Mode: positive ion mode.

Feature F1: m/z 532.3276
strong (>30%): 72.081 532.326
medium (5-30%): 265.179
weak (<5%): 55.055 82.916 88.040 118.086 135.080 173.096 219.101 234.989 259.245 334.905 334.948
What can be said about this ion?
Ion formula probably C30H46NO7+. It comes off at 6.6 min.
Assigned peaks: 55.055 C4H7+; 72.081 C4H10N+; 135.080 C9H11O+; 265.179 C16H25O3+; 532.326 precursor

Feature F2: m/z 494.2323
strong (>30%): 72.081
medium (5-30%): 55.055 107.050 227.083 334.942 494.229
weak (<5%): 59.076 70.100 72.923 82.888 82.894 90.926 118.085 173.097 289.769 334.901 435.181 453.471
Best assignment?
Fragments with one fitting formula: 107.050 C7H7O+, 72.081 C4H10N+, 55.055 C4H7+. It comes off at 6.1 min.

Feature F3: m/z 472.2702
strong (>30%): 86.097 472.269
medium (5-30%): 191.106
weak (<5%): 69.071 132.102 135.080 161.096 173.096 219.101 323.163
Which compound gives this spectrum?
Ion formula probably C27H38NO6+. A better scan would help confirm this. It comes off at 6.3 min.
Assigned peaks: 86.097 C5H12N+; 191.106 C12H15O2+; 472.269 precursor

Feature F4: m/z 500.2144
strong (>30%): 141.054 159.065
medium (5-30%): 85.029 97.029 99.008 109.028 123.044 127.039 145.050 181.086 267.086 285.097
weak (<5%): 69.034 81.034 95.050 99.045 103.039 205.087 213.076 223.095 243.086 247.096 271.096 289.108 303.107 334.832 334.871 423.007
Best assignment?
Ion formula probably C23H34NO11+. A better scan would help confirm this. It comes off at 5.8 min.
Assigned peaks: 85.029 C4H5O2+; 97.029 C5H5O2+; 99.008 C4H3O3+; 109.028 C6H5O2+; 123.044 C7H7O2+; 127.039 C6H7O3+; 141.054 C7H9O3+; 145.050 C6H9O4+; 159.065 C7H11O4+; 181.086 C10H13O3+; 267.086 C13H15O6+; 285.097 C13H17O7+; 303.107 C13H19O8+

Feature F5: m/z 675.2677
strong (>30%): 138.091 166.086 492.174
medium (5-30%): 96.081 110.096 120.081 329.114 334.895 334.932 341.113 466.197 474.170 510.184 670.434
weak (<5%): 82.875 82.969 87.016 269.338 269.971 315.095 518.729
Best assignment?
Fragments with one fitting formula: 120.081 C8H10N+, 110.096 C7H12N+, 96.081 C6H10N+. It comes off at 6.4 min.

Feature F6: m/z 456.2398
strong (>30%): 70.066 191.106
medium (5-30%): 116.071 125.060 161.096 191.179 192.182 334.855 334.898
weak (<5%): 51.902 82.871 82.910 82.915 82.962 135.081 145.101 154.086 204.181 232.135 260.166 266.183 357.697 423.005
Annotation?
C26H34NO6+; most likely C26H33NO6 as [M+H]+. No structure assigned. It comes off at 6.0 min.
Possible structures for C26H33NO6 [M+H]+ (probability): CC(C)(c1ccc(OCC(O)COC(=O)C2CCCN2)cc1)c1ccc(OCC2CO2)cc1 (in silico) 0.11; none of these 0.89
Assigned peaks: 70.066 C4H8N+; 116.071 C5H10NO2+; 125.060 C7H9O2+; 161.096 C11H13O+; 191.106 C12H15O2+; 191.179 C14H23+; 260.166 C16H22NO2+

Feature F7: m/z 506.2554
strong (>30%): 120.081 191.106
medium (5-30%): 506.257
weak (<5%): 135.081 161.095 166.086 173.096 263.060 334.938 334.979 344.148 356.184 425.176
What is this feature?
Ion formula probably C30H36NO6+. A better scan would help confirm this. It comes off at 6.4 min.
Assigned peaks: 120.081 C8H10N+; 191.106 C12H15O2+; 506.257 precursor

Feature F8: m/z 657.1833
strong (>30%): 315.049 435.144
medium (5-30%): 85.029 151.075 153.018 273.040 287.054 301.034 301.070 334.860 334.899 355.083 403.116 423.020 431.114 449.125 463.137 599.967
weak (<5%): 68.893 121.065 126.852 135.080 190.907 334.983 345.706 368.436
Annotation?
Ion formula probably C32H33O15+. A better scan would help confirm this. It comes off at 6.0 min.
Assigned peaks: 85.029 C4H5O2+; 121.065 C8H9O+; 151.075 C9H11O2+; 153.018 C7H5O4+; 273.040 C14H9O6+; 287.054 C15H11O6+; 301.034 C15H9O7+; 301.070 C16H13O6+; 315.049 C16H11O7+; 355.083 C19H15O7+; 403.116 C24H19O6+; 423.020 C17H11O13+; 431.114 C25H19O7+; 435.144 C25H23O7+; 449.125 C25H21O8+; 463.137 C26H23O8+

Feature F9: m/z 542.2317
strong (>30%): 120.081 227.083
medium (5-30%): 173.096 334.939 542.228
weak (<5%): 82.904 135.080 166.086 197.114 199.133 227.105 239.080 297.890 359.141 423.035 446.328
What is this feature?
Fragments with one fitting formula: 120.081 C8H10N+. Often a marker: 120.081 (phenylalanine immonium); isomers are possible. Candidate ion formulas, none certain: C28H36N3O6S+ 0.09. It comes off at 6.4 min.

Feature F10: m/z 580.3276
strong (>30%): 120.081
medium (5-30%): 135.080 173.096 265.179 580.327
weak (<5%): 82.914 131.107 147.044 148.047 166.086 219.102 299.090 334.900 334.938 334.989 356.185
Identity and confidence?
C34H46NO7+; most likely C34H45NO7 as [M+H]+. No structure assigned. It comes off at 6.9 min.
Possible structures for C34H45NO7 [M+H]+ (probability): CCCCOCC(O)COc1ccc(C(C)(C)c2ccc(OCC(O)COC(=O)C(N)Cc3ccccc3)cc2)cc1 (in silico) 0.10; none of these 0.90
Assigned peaks: 120.081 C8H10N+; 135.080 C9H11O+; 166.086 C9H12NO2+; 173.096 C12H13O+; 265.179 C16H25O3+; 580.327 precursor

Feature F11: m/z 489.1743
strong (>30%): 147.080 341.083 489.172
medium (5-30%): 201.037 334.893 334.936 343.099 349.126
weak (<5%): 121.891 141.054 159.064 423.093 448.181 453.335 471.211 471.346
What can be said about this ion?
Candidate ion formulas, none certain: C23H30NaO10+ 0.08. It comes off at 6.3 min.

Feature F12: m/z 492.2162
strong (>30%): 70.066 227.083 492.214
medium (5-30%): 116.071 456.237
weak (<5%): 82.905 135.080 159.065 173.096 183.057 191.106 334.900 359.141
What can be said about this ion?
Fragments with one fitting formula: 116.071 C5H10NO2+, 70.066 C4H8N+. Often a marker: 70.066 (proline immonium); isomers are possible. Candidate ion formulas, none certain: C24H34N3O6S+ 0.14; C25H35NO7P+ 0.11. It comes off at 6.0 min.

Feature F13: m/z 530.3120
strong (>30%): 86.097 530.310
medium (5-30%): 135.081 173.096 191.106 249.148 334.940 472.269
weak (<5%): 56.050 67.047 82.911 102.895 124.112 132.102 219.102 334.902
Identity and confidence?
Ion formula probably C30H44NO7+. It comes off at 6.7 min.
Assigned peaks: 86.097 C5H12N+; 135.081 C9H11O+; 173.096 C12H13O+; 191.106 C12H15O2+; 219.102 C13H15O3+; 249.148 C15H21O3+; 472.269 C27H38NO6+; 530.310 precursor

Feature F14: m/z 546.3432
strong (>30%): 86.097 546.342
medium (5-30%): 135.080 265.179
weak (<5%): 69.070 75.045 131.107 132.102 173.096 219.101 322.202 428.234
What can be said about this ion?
Ion formula probably C31H48NO7+. It comes off at 6.8 min.
Assigned peaks: 86.097 C5H12N+; 135.080 C9H11O+; 173.096 C12H13O+; 265.179 C16H25O3+; 546.342 precursor

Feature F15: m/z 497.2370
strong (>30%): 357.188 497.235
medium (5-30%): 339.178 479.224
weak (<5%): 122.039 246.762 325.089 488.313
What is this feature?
Candidate ion formulas, none certain: C27H31F2N4O3+ 0.11; C23H38NaO10+ 0.09; C29H37O5S+ 0.09. It comes off at 6.0 min.

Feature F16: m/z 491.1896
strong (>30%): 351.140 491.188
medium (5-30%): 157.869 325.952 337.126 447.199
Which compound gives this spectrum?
Ion formula probably C23H32NaO10+. It comes off at 6.3 min.

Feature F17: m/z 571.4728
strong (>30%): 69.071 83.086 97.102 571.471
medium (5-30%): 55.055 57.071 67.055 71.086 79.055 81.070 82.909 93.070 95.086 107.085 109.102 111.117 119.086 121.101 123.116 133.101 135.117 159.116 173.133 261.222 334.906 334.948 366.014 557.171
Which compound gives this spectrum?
Ion formula probably C37H63O4+. It comes off at 6.7 min.
Assigned peaks: 55.055 C4H7+; 57.071 C4H9+; 67.055 C5H7+; 69.071 C5H9+; 71.086 C5H11+; 79.055 C6H7+; 81.070 C6H9+; 83.086 C6H11+; 93.070 C7H9+; 95.086 C7H11+; 97.102 C7H13+; 107.085 C8H11+; 109.102 C8H13+; 111.117 C8H15+; 119.086 C9H11+; 121.101 C9H13+; 123.116 C9H15+; 133.101 C10H13+; 135.117 C10H15+; 159.116 C12H15+; 173.133 C13H17+; 261.222 C18H29O+; 571.471 precursor

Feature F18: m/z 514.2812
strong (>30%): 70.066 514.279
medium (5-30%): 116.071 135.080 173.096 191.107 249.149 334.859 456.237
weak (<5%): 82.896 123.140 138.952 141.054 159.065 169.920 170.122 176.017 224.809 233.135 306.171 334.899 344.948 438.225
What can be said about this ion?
C29H40NO7+; most likely C29H39NO7 as [M+H]+. No structure assigned. It comes off at 6.4 min.
Assigned peaks: 70.066 C4H8N+; 116.071 C5H10NO2+; 135.080 C9H11O+; 173.096 C12H13O+; 191.107 C12H15O2+; 249.149 C15H21O3+; 456.237 C26H34NO6+; 514.279 precursor

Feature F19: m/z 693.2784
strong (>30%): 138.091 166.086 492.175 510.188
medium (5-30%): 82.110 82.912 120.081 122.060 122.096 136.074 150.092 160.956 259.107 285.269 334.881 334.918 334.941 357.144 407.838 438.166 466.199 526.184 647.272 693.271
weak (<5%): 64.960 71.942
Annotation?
Mass differences fit CH2O2 to 647.272. Fragments with one fitting formula: 150.092 C9H12NO+, 122.060 C7H8NO+, 120.081 C8H10N+. Often a marker: 120.081 (phenylalanine immonium); isomers are possible. It comes off at 5.9 min.

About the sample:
Source: Anethum foeniculum
Mass spectrometer: Orbitrap Fusion
Material: flower
Setting: botanical garden, adult live plants
Dataset: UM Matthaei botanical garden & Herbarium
